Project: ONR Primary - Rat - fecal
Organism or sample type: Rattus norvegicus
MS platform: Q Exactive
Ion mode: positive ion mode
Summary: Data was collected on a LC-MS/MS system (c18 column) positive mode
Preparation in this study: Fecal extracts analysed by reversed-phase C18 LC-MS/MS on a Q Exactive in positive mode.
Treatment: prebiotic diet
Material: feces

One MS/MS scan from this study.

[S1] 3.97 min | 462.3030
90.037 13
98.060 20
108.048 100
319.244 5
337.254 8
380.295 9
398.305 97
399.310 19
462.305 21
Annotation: Ion formula probably C27H44NO3S+. This ion alone may not settle the call.
